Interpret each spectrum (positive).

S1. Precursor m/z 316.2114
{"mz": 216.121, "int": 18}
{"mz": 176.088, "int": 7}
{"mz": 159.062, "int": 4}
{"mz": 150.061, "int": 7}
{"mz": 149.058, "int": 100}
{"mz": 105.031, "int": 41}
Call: Ion formula probably C16H30NO5+. This scan alone may not settle the call. Much of the strong signal is not assigned to this ion. Retention 88 s.

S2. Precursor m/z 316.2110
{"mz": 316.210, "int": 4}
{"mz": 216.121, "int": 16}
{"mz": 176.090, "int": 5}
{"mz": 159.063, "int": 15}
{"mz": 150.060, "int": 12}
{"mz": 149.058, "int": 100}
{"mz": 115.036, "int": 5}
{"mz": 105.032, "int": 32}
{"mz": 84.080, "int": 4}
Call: Tentatively COC(=O)CCC(=O)OCCN1C(C)(C)CC(O)CC1(C)C or a related isomer (C16H29NO5, [M+H]+). This scan alone may not settle the call. Retention 89 s.
Annotated peaks: m/z 105.032 C7H5O+; m/z 149.058 C9H9O2+; m/z 216.121 C10H18NO4+; m/z 316.210 C16H30NO5+ precursor
Candidates for C16H29NO5 [M+H]+, with the chance of each: COC(=O)CCC(=O)OCCN1C(C)(C)CC(O)CC1(C)C, p=33%; C=C(CC(=O)OC)OOCCN1C(C)(C)CC(O)CC1(C)C, p=6%; COC(=O)CCC(=O)OCCN1C(C)(C)CCC(O)C1(C)C, p=4%; not listed, p=57%

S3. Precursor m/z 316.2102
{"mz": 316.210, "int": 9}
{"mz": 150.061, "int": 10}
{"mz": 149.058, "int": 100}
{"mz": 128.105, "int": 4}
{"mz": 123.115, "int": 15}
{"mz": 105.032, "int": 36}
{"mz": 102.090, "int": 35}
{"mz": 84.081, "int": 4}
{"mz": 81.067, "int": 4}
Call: Composition C16H30NO5+; not identified further. This scan alone may not settle the call. Much of the strong signal is not assigned to this ion. Retention 146 s.

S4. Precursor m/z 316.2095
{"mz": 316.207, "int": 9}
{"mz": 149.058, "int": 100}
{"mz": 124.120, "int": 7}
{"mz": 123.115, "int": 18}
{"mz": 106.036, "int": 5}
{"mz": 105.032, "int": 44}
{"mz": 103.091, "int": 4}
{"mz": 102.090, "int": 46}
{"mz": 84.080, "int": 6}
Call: Composition C16H30NO5+; not identified further. Likely class: Fatty Acyls. This scan alone may not settle the call. Retention 147 s.
Annotated peaks: m/z 84.080 C5H10N+; m/z 102.090 C5H12NO+; m/z 105.032 C7H5O+; m/z 123.115 C9H15+

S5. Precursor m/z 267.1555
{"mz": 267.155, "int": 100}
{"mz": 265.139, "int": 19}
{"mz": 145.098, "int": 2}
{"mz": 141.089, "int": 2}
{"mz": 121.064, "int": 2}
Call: Ion formula probably C13H24NaO4+. Possibly formed in the source. Retention 196 s.

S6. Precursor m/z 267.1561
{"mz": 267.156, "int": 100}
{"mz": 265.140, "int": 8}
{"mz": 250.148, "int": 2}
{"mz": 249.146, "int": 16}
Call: Tentatively Brassylic acid, O=C(O)CCCCCCCCCCCC(=O)O or a related isomer (C13H24O4, [M+Na]+). Retention 204 s.
Annotated peaks: m/z 249.146 C13H22NaO3+; m/z 267.156 C13H24NaO4+ precursor
Candidates for C13H24O4 [M+Na]+, with the chance of each: Brassylic acid, O=C(O)CCCCCCCCCCCC(=O)O, p=41%; 7-Megastigmene-3,5,6,9-tetraol, CC(O)C=CC1(O)C(C)(C)CC(O)CC1(C)O, p=3%; not listed, p=56%

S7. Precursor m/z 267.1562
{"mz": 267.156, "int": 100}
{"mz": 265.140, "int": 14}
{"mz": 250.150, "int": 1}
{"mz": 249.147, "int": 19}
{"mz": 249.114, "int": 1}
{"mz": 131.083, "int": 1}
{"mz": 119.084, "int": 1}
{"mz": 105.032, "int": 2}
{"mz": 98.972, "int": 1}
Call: Tentatively Brassylic acid, O=C(O)CCCCCCCCCCCC(=O)O or a related isomer (C13H24O4, [M+Na]+). Retention 205 s.
Annotated peaks: m/z 249.147 C13H22NaO3+; m/z 267.156 C13H24NaO4+ precursor
Candidates for C13H24O4 [M+Na]+, with the chance of each: Brassylic acid, O=C(O)CCCCCCCCCCCC(=O)O, p=40%; 7-Megastigmene-3,5,6,9-tetraol, CC(O)C=CC1(O)C(C)(C)CC(O)CC1(C)O, p=3%; not listed, p=57%

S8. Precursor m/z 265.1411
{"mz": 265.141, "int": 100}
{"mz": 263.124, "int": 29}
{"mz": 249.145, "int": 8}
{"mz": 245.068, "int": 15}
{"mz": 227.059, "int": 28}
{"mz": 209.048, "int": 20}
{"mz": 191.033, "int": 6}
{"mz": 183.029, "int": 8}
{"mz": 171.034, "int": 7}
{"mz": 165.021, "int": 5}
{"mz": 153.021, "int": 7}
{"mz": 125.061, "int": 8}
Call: Ion formula probably C15H21O4+. This scan alone may not settle the call. Retention 214 s.

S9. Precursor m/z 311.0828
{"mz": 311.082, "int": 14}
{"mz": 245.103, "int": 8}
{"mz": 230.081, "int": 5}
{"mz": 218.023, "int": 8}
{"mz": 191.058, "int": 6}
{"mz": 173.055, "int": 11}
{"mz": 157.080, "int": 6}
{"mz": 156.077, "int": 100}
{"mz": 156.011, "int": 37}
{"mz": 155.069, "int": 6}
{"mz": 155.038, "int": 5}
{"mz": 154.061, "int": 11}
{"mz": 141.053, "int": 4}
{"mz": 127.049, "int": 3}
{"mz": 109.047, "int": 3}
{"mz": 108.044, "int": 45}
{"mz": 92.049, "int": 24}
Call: Likely Sulfadimethoxine, COc1cc(NS(=O)(=O)c2ccc(N)cc2)nc(OC)n1 (C12H14N4O4S, [M+H]+). Likely class: Benzene and substituted derivatives. Retention 236 s.
Annotated peaks: m/z 92.049 C6H6N+; m/z 108.044 C6H6NO+; m/z 154.061 C6H8N3O2+; m/z 156.011 C6H6NO2S+; m/z 156.077 C6H10N3O2+; m/z 173.055 C6H9N2O4+; m/z 218.023 C6H8N3O4S+; m/z 245.103 C12H13N4O2+; m/z 311.082 C12H15N4O4S+ precursor
Candidates for C12H14N4O4S [M+H]+, with the chance of each: Sulfadimethoxine, COc1cc(NS(=O)(=O)c2ccc(N)cc2)nc(OC)n1, p=78%; sulphamoprine, COc1cc(OC)nc(NS(=O)(=O)c2ccc(N)cc2)n1, p=9%; Sulfadoxine, COc1ncnc(NS(=O)(=O)c2ccc(N)cc2)c1OC, p=5%; not listed, p=8%

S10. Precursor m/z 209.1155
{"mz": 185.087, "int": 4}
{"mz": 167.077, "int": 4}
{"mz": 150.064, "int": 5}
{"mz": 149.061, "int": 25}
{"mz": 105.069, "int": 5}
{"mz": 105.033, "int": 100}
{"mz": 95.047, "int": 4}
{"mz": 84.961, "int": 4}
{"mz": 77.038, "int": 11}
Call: Ion formula probably C12H17O3+. This scan alone may not settle the call. Retention 242 s.
Annotated peaks: m/z 77.038 C6H5+; m/z 105.033 C7H5O+; m/z 105.069 C8H9+; m/z 149.061 C9H9O2+
Candidates for C12H16O3 [M+H]+, with the chance of each: 2-propoxyethyl benzoate, CCCOCCOC(=O)c1ccccc1, p=21%; 2-propan-2-yloxyethyl benzoate, CC(C)OCCOC(=O)c1ccccc1, p=6%; not listed, p=73%

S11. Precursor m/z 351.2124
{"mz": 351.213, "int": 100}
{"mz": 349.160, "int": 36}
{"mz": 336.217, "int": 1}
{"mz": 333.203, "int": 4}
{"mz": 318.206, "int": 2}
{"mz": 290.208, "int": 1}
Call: Ion formula probably C18H32NaO5+. This scan alone may not settle the call. Retention 253 s.

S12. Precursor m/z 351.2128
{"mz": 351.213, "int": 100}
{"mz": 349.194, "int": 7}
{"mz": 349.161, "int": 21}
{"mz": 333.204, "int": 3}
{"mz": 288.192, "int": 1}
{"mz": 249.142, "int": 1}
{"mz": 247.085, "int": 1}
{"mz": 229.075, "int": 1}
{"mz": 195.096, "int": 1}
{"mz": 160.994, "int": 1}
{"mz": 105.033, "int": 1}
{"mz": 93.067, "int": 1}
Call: Ion formula probably C18H32NaO5+. This scan alone may not settle the call. Retention 254 s.

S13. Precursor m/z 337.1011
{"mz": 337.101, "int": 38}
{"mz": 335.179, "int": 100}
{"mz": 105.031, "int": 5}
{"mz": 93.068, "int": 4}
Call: Ion formula probably C18H18NaO5+. Another ion of the same compound would help confirm this. Much of the strong signal is not assigned to this ion. Retention 264 s.

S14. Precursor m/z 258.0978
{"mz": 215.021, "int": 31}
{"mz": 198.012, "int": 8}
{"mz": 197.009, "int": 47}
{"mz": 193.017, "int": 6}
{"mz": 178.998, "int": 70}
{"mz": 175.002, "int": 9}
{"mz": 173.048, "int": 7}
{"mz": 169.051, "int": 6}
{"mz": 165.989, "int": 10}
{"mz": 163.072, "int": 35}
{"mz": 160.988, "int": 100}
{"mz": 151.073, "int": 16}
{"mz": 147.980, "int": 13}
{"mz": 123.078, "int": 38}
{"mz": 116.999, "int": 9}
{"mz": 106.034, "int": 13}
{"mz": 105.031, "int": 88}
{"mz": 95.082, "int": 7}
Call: Likely metal adduct ion. Retention 274 s.

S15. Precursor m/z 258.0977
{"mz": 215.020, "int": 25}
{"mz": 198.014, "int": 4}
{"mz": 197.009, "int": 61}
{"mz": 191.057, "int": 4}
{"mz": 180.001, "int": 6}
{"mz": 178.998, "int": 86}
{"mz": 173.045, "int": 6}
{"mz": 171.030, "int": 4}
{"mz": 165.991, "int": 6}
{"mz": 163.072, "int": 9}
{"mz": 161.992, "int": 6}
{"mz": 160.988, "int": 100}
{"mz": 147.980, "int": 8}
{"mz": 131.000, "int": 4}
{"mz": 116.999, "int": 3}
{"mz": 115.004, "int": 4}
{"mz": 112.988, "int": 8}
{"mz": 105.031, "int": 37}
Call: Likely metal adduct ion. Retention 276 s.

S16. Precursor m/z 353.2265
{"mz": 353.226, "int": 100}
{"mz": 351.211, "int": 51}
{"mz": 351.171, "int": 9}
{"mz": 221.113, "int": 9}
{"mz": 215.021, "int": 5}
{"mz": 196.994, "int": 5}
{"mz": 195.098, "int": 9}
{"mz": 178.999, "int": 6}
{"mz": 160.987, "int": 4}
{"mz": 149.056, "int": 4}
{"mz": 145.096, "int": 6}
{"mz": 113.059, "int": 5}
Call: Ion formula probably C18H34NaO5+. This scan alone may not settle the call. Retention 280 s.

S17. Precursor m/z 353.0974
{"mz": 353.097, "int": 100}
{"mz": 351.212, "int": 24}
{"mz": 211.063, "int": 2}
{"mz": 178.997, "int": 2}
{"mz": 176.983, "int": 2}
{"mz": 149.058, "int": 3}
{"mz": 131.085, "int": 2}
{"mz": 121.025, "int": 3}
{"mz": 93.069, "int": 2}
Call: Ion formula probably C18H18NaO6+. This scan alone may not settle the call. Retention 306 s.

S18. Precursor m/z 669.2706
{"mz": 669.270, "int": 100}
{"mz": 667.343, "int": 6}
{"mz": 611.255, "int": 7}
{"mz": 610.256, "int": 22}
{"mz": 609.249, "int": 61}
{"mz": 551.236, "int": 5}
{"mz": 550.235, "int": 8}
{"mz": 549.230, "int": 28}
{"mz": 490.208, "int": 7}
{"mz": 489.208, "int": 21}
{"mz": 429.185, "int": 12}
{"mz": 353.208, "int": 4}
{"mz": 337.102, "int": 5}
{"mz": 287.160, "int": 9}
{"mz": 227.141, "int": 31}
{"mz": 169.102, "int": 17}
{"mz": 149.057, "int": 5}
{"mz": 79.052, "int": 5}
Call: Ion formula probably C30H46NaO15+. This scan alone may not settle the call. Retention 316 s.
Annotated peaks: m/z 149.057 C7H10NaO2+; m/z 169.102 C13H13+; m/z 227.141 C14H20NaO+; m/z 287.160 C16H24NaO3+; m/z 429.185 C22H30NaO7+; m/z 489.208 C24H34NaO9+; m/z 609.249 C28H42NaO13+; m/z 669.270 C30H46NaO15+ precursor

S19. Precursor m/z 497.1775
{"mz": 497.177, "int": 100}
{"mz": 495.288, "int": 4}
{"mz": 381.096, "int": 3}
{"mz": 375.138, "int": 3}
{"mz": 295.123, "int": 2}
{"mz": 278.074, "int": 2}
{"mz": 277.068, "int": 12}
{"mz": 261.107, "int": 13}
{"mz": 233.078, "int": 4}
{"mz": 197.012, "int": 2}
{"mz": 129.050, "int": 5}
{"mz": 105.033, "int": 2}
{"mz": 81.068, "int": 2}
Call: Ion formula probably C25H30NaO9+. Retention 329 s.
Annotated peaks: m/z 105.033 C7H5O+; m/z 233.078 C11H14NaO4+; m/z 261.107 C13H18NaO4+; m/z 375.138 C18H24NaO7+; m/z 381.096 C19H18NaO7+; m/z 497.177 C25H30NaO9+ precursor

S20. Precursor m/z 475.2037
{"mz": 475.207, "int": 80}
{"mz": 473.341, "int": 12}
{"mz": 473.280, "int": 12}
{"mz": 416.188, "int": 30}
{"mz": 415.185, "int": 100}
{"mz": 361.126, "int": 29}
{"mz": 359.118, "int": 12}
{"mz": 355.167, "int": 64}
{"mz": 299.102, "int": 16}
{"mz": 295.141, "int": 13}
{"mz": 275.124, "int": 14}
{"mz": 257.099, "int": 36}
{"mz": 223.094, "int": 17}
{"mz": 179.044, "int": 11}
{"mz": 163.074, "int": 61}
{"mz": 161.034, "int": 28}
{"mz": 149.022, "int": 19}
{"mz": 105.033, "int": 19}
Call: Precursor loses C2H4O2 to 415.185, C6H12O6 to 295.141. No confident formula. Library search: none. Retention 339 s.

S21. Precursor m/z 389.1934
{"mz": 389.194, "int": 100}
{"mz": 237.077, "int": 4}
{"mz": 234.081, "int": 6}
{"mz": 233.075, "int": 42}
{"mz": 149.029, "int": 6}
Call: Ion formula probably C20H30NaO6+. This scan alone may not settle the call. Retention 346 s.

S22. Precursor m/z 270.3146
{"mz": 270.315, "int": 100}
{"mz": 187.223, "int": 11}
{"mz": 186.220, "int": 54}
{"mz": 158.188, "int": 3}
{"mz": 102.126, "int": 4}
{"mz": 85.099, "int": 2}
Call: Composition C18H40N+; not identified further. Likely class: Organonitrogen compounds. This scan alone may not settle the call. Retention 352 s.
Annotated peaks: m/z 186.220 C12H28N+; m/z 270.315 C18H40N+ precursor

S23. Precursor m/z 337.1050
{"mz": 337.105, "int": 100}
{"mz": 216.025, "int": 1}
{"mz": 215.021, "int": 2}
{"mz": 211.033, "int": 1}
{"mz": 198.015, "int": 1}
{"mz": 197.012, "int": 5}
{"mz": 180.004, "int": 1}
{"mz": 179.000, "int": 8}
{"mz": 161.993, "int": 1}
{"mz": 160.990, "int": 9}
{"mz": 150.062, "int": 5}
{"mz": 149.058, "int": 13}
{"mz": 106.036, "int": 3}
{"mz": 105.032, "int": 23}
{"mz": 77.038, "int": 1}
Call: Likely Diethylene glycol dibenzoate, O=C(OCCOCCOC(=O)c1ccccc1)c1ccccc1 (C18H18O5, [M+Na]+). Likely class: Benzene and substituted derivatives. Retention 356 s.
Candidates for C18H18O5 [M+Na]+, with the chance of each: Diethylene glycol dibenzoate, O=C(OCCOCCOC(=O)c1ccccc1)c1ccccc1, p=87%; not listed, p=13%

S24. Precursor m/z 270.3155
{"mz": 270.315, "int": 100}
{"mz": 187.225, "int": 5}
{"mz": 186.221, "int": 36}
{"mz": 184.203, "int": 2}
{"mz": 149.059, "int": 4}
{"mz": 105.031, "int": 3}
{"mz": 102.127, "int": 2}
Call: Composition C18H40N+; not identified further. Likely class: Organonitrogen compounds. This scan alone may not settle the call. Retention 364 s.
Annotated peaks: m/z 102.127 C6H16N+; m/z 186.221 C12H28N+; m/z 270.315 C18H40N+ precursor

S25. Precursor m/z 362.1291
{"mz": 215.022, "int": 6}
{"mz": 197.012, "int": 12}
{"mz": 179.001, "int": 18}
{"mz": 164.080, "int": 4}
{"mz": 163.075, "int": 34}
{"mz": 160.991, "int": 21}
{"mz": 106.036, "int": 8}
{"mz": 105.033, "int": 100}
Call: No confident formula. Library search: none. Retention 390 s.

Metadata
Source: Homo sapiens
Acquired on: maXis
Sample: material: rectal swab; treatment: after probiotic supplement; clinical group: pregnant; method: C18 RP-UHPLC, positive, Bruker maXis Impact
Study: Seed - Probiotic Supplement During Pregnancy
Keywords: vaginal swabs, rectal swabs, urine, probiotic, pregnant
